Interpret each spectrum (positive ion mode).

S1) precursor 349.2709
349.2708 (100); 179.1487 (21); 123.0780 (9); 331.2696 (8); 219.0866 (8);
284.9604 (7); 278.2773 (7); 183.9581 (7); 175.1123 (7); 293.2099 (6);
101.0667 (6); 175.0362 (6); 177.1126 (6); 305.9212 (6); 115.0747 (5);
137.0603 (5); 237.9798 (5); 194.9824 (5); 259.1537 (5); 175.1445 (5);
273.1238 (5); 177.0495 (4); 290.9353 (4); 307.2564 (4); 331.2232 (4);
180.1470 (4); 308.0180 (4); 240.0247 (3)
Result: Best ion formula, uncertain: C22H37O3+. A better scan would help confirm this. RT 8.3 min.

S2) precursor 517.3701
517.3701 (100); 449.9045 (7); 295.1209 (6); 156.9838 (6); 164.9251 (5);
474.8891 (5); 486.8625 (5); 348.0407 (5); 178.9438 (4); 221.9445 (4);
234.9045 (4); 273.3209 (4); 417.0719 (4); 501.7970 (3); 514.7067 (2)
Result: Best ion formula, uncertain: C26H54NaO8+. This ion alone may not settle the call. RT 8.5 min.

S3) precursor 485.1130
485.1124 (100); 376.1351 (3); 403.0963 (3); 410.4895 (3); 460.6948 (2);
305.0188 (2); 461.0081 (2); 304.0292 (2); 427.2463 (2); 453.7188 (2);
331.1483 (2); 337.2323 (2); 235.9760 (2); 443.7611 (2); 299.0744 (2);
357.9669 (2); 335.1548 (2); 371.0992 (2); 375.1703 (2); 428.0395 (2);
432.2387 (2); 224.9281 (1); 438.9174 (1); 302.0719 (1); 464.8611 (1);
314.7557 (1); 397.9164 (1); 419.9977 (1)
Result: Best ion formula, uncertain: C23H21F3N2NaO3S+. This ion alone may not settle the call. RT 9.2 min.

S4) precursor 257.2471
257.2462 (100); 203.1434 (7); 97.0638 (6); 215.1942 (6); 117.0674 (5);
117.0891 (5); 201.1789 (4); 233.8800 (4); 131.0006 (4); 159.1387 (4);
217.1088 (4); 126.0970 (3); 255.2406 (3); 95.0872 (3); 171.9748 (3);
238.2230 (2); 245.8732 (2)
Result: Best ion formula, uncertain: C16H33O2+. RT 10.1 min.

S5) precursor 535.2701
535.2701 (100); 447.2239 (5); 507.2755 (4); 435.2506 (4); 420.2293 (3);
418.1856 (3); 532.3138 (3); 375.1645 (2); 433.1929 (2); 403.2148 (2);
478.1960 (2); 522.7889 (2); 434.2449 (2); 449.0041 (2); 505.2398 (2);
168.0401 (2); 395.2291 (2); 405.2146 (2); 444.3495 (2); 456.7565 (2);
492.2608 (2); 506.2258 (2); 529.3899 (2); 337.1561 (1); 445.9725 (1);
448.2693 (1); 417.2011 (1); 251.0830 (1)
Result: Neutral losses: CO to 507.2755, HNCO to 492.2608. RT 10.2 min.

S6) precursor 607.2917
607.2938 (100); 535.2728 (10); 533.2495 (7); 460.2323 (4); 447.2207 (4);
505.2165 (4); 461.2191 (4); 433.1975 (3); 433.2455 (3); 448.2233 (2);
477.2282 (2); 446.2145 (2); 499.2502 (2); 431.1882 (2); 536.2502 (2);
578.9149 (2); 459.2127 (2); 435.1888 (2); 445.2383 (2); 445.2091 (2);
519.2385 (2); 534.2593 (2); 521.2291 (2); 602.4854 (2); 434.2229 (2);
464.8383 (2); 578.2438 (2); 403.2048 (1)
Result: C36H39N4O5+; most likely C36H38N4O5 as [M+H]+. No structure assigned. Class: Tetrapyrroles and derivatives. A better scan would help confirm this. RT 10.3 min.
Assigned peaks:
607.2938 precursor
536.2502 C33H34N3O4+
535.2728 C33H35N4O3+
534.2593 C35H36NO4+
533.2495 C33H33N4O3+
519.2385 C32H31N4O3+
445.2383 C30H29N4+
445.2091 C27H29N2O4+
435.1888 C25H27N2O5+
434.2229 C29H28N3O+
431.1882 C28H23N4O+
403.2048 C30H27O+

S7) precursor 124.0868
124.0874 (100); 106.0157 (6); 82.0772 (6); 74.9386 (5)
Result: Ion formula C6H10N3+; adduct and structure open. A better scan would help confirm this. RT 10.6 min.

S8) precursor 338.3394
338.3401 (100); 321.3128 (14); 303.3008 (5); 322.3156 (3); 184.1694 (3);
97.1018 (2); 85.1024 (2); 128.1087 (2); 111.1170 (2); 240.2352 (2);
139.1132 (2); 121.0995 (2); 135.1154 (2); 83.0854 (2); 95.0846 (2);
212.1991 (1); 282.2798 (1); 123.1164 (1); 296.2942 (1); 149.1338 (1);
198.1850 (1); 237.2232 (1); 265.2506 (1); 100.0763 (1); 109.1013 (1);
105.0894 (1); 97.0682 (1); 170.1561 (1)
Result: Probably FA 22:1 amide, C22H43NO, as [M+H]+. RT 11.4 min.
Assigned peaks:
338.3401 precursor
321.3128 C22H41O+
303.3008 C22H39+
296.2942 C19H38NO+
282.2798 C18H36NO+
265.2506 C18H33O+
212.1991 C13H26NO+
198.1850 C12H24NO+
184.1694 C11H22NO+
135.1154 C10H15+
123.1164 C9H15+
121.0995 C9H13+
111.1170 C8H15+
109.1013 C8H13+
100.0763 C5H10NO+
97.1018 C7H13+
95.0846 C7H11+
85.1024 C6H13+
83.0854 C6H11+

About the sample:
Species: Citrus sinensis
Mass spectrometer: maXis 4G
Study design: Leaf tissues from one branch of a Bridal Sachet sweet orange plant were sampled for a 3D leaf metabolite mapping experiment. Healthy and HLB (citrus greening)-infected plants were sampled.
Material: leaf
Extract: ethanol (100%)
Title: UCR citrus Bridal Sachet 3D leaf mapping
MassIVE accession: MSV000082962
